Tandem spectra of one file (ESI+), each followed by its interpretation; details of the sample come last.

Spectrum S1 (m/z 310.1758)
110.0592:14[C6H8NO+] 121.0738:7 122.0863:6 132.0775:7[C4H10N3O2+] 136.0739:6 137.1064:100[C8H13N2+] 138.0553:39[C7H8NO2+] 146.0692:11 147.0899:7 149.0677:8 157.0756:6[C10H9N2+] 160.0863:9[C9H10N3+] 161.1084:11[C10H13N2+] 169.1320:7 172.0868:7 174.1039:19[C12H14O+•] 175.0830:6 175.1037:6 177.0987:6 181.1338:21[C10H17N2O+] 184.0602:27[C8H10NO4+] 186.1081:6 191.0805:11[C10H11N2O2+] 200.1157:6 202.0971:24 218.0931:25[C13H14O3+•] 219.1001:9 220.1082:8[C11H14N3O2+] 227.0854:6 248.1026:41[C12H14N3O3+] 249.1057:12 261.1315:7 290.1105:9 291.1187:6 293.1505:8[C15H21N2O4+] 310.1773:10[C15H24N3O4+ (precursor)]
Best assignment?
Best ion formula, uncertain: C15H24N3O4+. Estimated probability 0.66. tR 2.6 min.

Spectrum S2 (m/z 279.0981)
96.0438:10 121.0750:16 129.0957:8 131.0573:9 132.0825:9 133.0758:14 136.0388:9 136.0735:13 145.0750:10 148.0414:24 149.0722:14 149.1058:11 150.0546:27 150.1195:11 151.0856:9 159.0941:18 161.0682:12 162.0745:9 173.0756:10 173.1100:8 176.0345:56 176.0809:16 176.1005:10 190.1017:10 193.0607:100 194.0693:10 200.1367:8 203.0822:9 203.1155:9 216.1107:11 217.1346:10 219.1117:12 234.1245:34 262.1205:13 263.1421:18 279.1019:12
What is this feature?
Precursor loses C5H7NO3 to 150.0546. Low-mass fragments fit 133.0758 C8H9N2+. Formula: undetermined. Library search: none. tR 2.6 min.

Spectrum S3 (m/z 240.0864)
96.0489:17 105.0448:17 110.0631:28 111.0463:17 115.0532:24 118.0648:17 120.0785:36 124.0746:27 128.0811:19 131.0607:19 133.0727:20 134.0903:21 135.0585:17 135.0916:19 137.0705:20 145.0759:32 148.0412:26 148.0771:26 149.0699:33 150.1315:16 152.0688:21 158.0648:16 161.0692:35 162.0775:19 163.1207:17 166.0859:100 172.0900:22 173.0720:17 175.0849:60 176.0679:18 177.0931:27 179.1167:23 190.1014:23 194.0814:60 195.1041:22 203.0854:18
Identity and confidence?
Best ion formula, uncertain: C11H14NO5+. tR 2.6 min.

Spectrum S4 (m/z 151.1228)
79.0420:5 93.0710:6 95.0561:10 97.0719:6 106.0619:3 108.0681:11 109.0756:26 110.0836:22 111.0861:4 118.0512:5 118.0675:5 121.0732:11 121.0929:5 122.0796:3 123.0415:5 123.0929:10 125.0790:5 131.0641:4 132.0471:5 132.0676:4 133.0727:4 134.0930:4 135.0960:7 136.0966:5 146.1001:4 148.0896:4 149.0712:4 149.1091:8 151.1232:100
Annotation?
Ion C9H15N2+, likely [M+H]+ of C9H14N2; structure open. tR 2.6 min.

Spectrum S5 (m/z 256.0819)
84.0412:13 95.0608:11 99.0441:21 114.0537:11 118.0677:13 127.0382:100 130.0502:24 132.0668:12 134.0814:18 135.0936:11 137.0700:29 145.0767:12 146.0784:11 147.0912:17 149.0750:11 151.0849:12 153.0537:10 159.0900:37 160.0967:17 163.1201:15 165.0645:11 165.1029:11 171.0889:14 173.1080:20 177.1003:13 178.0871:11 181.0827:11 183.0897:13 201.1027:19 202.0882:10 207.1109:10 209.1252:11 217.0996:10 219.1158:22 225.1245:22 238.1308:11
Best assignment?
Ion C11H14NO6+, likely [M+H]+ of C11H13NO6; structure open. tR 2.6 min.

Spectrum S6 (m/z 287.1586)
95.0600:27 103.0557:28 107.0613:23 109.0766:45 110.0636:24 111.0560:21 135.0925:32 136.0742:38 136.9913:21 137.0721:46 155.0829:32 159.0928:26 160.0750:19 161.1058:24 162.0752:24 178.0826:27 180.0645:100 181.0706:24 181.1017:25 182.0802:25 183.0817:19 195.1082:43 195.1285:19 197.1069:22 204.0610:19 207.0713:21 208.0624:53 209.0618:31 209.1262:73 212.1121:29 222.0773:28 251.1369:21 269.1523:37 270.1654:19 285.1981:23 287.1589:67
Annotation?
Precursor loses 2 H2O to 251.1369. Low-mass fragments fit 111.0560 C5H7N2O+, 109.0766 C6H9N2+, 95.0600 C5H7N2+. Formula: undetermined. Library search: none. tR 2.7 min.

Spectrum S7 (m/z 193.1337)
93.0579:8[C6H7N+•] 97.0758:19[C5H9N2+] 104.0506:6[C7H6N+] 108.0661:7 109.0771:12[C6H9N2+] 110.0823:9 120.0794:5[C8H10N+] 122.0821:12 123.0930:7 132.0419:6 132.0662:17 133.0733:7 134.0592:8[C8H8NO+] 134.0848:7 135.0887:8 136.0964:6 137.1064:6[C8H13N2+] 145.0731:9 146.0961:5[C10H12N+] 147.0915:67 148.0959:10 149.0738:12 149.1044:9 152.1360:6 158.0845:8 159.0866:13 160.0403:6 160.0990:21[C10H12N2+•] 162.0751:7 164.1299:7[C10H16N2+•] 173.1082:16 174.1076:8 175.0870:10 175.1236:47[C11H15N2+] 177.1009:19[C10H13N2O+] 193.1334:100[C11H17N2O+ (precursor)]
Which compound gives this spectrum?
Ion C11H17N2O+, likely [M+H]+ of C11H16N2O; structure open. Estimated probability 0.86. tR 2.7 min.

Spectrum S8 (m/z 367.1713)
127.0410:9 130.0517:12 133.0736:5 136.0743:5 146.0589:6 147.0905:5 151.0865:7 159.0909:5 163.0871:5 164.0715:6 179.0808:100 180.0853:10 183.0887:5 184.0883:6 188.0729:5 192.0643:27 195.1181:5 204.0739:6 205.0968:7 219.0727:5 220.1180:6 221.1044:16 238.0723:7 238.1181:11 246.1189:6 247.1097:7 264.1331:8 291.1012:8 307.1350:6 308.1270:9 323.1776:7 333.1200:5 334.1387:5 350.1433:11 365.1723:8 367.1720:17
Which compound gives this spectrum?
Precursor loses NH3 to 350.1433. Formula candidates: C14H27N2O9+ (79% of fragment height). Under C14H27N2O9+: assigned ions: 350.1433 C14H24NO9+, 238.0723 C11H12NO5+, 220.1180 C9H18NO5+, 205.0968 C11H13N2O2+, 192.0643 C10H10NO3+, 179.0808 C9H11N2O2+, 164.0715 C9H10NO2+, 163.0871 C9H11N2O+, 159.0909 C10H11N2+, 151.0865 C8H11N2O+, 146.0589 C9H8NO+. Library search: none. tR 2.7 min.

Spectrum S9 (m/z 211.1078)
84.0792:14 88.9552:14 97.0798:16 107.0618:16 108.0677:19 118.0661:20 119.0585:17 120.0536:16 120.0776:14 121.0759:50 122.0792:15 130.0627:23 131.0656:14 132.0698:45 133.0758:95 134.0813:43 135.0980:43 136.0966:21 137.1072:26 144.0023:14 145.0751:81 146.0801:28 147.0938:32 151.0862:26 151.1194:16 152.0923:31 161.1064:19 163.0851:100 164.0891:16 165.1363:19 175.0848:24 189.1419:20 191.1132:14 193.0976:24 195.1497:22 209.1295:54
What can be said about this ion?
Ion C10H15N2O3+, likely [M+H]+ of C10H14N2O3; structure open. tR 2.7 min.

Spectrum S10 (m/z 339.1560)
109.0725:8 121.0768:9[C7H9N2+] 127.0355:13 132.0674:9 136.0742:8 145.0766:25[C9H9N2+] 147.0894:13 148.0934:8 151.1216:9 158.0837:13[C10H10N2+•] 159.0889:8 164.0713:9[C9H10NO2+] 171.0900:9 175.0857:13[C10H11N2O+] 177.1039:12 187.0855:8[C11H11N2O+] 191.0800:9[C10H11N2O2+] 193.0961:14[C10H13N2O2+] 199.0891:9 209.0873:8 211.1082:18[C10H15N2O3+] 213.1258:10[C15H17O+] 214.1190:8 219.0785:12 230.1055:10[C13H14N2O2+•] 231.1125:23[C13H15N2O2+] 233.1274:9[C13H17N2O2+] 235.1073:14[C12H15N2O3+] 253.1136:8 262.1188:9 277.1175:10[C14H17N2O4+] 321.1449:100[C16H21N2O5+] 322.1432:15 323.1290:8 337.1451:17 339.1537:64[C16H23N2O6+ (precursor)]
What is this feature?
Best ion formula, uncertain: C16H23N2O6+. Estimated probability 0.57. tR 2.7 min.
Possible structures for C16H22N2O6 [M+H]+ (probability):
CN(CC(O)C(O)C(O)C(O)CO)c1ccc2cccc(O)c2n1 18%
none of these 82%

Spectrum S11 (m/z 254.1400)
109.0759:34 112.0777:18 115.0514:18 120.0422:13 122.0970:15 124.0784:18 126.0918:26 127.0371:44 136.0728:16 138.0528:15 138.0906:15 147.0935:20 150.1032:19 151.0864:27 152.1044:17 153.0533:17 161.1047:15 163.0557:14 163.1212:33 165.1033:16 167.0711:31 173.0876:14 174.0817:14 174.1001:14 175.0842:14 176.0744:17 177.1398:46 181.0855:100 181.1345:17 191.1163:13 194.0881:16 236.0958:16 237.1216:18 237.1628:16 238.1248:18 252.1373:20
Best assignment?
Precursor loses C5H8O4 to 122.0970. Low-mass fragments fit 126.0918 C7H12NO+, 122.0970 C8H12N+, 109.0759 C6H9N2+. Formula: undetermined. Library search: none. tR 2.7 min.

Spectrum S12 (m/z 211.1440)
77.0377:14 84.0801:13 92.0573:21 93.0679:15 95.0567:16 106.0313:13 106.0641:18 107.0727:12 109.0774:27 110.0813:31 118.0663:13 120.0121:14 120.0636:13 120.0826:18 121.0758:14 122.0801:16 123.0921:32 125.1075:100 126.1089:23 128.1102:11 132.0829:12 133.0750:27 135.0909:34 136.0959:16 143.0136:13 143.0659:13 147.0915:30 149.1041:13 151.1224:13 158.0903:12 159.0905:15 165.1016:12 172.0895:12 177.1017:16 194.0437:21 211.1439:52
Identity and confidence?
Ion C11H19N2O2+, likely [M+H]+ of C11H18N2O2; structure open. tR 3.0 min.

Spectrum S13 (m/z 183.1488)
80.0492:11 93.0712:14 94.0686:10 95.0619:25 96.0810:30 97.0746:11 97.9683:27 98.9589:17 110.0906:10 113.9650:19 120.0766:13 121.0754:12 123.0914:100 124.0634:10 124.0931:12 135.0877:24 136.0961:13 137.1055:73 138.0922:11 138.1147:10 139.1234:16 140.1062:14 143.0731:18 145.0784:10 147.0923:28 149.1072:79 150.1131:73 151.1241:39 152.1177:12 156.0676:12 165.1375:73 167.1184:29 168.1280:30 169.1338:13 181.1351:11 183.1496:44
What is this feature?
Precursor loses H2O to 165.1375. Low-mass fragments fit 139.1234 C8H15N2+, 138.0922 C8H12NO+, 123.0914 C7H11N2+, 96.0810 C6H10N+, 80.0492 C5H6N+. Formula: undetermined. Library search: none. tR 3.0 min.

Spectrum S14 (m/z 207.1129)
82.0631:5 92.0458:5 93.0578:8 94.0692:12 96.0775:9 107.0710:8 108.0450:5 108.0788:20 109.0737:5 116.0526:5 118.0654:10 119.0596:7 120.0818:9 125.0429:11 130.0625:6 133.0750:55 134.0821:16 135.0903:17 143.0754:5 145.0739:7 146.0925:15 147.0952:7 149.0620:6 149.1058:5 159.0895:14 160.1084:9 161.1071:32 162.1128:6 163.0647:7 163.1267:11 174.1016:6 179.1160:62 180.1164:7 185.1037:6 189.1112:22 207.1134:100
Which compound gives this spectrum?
Best ion formula, uncertain: C11H15N2O2+. A better scan would help confirm this. tR 3.0 min.

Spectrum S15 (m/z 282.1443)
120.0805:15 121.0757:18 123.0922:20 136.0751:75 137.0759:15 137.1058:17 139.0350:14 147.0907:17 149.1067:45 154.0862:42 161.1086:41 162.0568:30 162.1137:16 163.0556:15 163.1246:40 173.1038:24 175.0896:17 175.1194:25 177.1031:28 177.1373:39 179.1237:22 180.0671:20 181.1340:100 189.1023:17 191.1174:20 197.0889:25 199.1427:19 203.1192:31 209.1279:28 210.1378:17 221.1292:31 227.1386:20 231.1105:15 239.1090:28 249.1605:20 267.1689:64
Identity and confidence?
Low-mass fragments fit 123.0922 C7H11N2+, 121.0757 C7H9N2+, 120.0805 C8H10N+. Formula: undetermined. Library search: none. tR 3.0 min.

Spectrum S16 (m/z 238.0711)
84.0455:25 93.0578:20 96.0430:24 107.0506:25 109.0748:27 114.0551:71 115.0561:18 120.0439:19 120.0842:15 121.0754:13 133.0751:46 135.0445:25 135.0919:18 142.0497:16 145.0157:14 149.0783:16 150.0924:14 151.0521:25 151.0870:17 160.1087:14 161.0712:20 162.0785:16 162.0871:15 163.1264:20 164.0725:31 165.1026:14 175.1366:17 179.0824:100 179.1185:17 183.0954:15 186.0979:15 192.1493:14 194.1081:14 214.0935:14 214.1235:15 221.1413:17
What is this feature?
Low-mass fragments fit 150.0924 C9H12NO+, 142.0497 C6H8NO3+, 114.0551 C5H8NO2+, 84.0455 C4H6NO+. Formula: undetermined. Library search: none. tR 3.1 min.

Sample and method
Source: Solanum tuberosum
MS platform: maXis Impact
Preparation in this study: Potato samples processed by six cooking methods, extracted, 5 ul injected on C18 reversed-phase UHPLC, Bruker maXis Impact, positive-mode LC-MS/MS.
Run details: method: C18 reversed-phase, positive polarity, maXis Impact; strain: Mountain Rose; material: potato tuber; treatment: Chips; flesh color: Red
Study: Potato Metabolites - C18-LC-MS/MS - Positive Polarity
